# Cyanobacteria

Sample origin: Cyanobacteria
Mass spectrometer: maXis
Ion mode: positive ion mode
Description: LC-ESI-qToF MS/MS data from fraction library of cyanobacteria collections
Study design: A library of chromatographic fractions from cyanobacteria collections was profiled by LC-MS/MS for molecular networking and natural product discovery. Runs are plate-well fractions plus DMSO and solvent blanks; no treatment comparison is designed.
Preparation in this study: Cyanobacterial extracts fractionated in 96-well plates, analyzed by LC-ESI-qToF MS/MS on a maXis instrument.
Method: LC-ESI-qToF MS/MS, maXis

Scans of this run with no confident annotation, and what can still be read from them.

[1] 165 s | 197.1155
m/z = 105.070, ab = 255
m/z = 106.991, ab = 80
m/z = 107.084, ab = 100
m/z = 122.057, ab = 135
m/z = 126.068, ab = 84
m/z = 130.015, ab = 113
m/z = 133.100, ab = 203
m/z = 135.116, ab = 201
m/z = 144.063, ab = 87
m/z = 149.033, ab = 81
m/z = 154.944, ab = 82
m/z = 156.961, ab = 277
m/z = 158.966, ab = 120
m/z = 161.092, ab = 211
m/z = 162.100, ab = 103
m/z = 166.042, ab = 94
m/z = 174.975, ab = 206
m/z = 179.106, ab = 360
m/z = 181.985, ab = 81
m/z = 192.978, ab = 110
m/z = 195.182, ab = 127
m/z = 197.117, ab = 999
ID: Best ion formula, uncertain: C11H17O3+.

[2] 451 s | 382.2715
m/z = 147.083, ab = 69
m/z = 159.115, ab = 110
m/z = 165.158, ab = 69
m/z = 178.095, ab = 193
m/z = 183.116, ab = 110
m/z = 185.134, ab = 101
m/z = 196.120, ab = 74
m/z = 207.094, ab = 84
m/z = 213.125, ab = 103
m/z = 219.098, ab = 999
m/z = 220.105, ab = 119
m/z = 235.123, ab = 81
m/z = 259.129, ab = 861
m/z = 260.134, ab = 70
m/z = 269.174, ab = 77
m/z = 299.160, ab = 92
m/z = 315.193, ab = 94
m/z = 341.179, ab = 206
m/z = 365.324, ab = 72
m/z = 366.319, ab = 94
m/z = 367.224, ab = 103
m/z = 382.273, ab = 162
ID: Best ion formula, uncertain: C23H37NNaO2+. This ion alone may not settle the call. Some main peaks are unassigned, so the spectrum may be mixed.

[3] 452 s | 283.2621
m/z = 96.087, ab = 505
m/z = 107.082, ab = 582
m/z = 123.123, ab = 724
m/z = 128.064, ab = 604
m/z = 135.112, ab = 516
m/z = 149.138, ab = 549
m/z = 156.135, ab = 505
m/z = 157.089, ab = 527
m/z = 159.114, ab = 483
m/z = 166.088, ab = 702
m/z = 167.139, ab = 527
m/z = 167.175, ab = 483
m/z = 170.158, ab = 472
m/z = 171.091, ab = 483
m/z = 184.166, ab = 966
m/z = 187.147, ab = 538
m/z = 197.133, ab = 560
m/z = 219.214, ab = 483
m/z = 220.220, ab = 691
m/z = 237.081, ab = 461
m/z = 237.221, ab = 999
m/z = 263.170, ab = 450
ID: Best ion formula, uncertain: C18H35O2+.

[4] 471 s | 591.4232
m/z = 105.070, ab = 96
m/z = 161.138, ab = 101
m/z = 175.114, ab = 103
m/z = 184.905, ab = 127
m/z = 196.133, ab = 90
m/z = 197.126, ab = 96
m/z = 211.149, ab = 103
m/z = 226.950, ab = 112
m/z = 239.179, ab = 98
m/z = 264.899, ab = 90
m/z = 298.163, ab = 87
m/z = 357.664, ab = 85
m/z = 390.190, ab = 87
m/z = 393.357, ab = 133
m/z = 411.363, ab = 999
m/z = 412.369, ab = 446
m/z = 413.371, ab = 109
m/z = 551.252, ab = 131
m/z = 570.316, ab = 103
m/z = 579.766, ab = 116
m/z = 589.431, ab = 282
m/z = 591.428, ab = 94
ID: Best ion formula, uncertain: C35H59O7+.
Assigned peaks: 105.070 C8H9+; 211.149 C16H19+; 239.179 C18H23+; 411.363 C29H47O+; 591.428 C35H59O7+ (precursor)

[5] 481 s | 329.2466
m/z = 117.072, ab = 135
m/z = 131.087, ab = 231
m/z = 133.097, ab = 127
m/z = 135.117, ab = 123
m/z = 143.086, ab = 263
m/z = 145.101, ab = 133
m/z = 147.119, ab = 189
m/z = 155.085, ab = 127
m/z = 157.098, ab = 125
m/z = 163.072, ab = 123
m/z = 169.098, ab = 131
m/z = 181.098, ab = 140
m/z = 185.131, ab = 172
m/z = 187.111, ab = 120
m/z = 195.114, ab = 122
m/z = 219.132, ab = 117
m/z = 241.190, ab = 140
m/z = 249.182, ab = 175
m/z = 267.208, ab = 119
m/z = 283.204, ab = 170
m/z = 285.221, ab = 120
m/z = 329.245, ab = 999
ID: Best ion formula, uncertain: C22H33O2+.

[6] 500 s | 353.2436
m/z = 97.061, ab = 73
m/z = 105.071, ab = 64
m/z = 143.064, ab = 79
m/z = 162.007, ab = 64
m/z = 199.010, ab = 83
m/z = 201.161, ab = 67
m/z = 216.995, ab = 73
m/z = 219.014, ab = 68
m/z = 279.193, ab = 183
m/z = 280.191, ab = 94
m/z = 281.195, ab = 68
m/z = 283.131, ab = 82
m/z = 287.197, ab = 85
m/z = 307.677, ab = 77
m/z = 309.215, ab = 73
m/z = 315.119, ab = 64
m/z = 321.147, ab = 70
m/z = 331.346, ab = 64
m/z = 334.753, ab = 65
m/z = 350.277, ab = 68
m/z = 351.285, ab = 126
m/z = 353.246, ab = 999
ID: Best ion formula, uncertain: C22H34NaO2+. This ion alone may not settle the call.

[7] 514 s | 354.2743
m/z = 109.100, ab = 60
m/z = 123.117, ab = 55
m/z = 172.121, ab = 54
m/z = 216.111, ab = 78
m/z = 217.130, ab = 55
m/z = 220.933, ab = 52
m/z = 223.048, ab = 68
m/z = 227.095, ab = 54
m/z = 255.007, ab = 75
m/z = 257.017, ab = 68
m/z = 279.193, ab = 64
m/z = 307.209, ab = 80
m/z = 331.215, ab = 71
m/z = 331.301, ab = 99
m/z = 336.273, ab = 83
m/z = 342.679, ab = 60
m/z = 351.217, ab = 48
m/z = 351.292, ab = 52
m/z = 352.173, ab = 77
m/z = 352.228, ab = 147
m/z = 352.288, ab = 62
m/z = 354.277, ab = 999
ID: Best ion formula, uncertain: C22H37NNaO+. This ion alone may not settle the call.

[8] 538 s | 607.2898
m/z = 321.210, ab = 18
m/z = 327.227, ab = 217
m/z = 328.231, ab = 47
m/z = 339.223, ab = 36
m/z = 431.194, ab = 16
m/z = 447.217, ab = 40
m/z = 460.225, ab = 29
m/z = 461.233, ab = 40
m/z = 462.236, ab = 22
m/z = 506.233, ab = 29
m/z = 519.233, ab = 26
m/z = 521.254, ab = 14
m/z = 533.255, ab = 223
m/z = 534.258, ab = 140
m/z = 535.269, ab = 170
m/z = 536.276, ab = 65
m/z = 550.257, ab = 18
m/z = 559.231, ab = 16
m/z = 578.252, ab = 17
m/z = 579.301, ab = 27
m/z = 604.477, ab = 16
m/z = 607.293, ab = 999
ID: Best ion formula, uncertain: C36H39N4O5+. This ion alone may not settle the call.
Assigned peaks: 431.194 C26H27N2O4+; 461.233 C30H29N4O+; 462.236 C27H32N3O4+; 506.233 C33H32NO4+; 521.254 C32H33N4O3+; 533.255 C33H33N4O3+; 534.258 C35H36NO4+; 535.269 C33H35N4O3+; 536.276 C35H38NO4+; 550.257 C35H36NO5+; 559.231 C34H31N4O4+; 579.301 C35H39N4O4+; 607.293 C36H39N4O5+ (precursor)

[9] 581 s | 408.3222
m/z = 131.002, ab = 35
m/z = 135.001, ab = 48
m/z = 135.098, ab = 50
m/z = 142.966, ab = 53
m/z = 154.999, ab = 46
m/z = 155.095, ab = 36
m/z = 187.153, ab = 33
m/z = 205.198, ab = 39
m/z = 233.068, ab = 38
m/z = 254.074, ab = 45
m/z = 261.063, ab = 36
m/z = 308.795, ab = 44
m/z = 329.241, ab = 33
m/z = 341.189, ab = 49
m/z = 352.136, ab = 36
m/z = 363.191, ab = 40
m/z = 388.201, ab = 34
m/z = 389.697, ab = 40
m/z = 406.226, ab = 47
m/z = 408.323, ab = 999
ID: Best ion formula, uncertain: C26H43NNaO+. This ion alone may not settle the call.

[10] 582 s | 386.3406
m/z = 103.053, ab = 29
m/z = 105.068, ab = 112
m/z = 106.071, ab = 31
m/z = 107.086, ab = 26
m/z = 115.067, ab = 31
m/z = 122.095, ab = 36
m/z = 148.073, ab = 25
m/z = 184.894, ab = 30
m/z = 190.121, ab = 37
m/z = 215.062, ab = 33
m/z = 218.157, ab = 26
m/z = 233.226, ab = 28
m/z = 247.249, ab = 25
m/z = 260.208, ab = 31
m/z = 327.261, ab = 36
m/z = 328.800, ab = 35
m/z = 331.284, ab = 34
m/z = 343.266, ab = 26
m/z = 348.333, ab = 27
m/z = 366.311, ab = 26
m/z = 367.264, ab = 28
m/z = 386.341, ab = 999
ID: C26H44NO+; most likely C26H43NO as [M+H]+. No structure assigned.
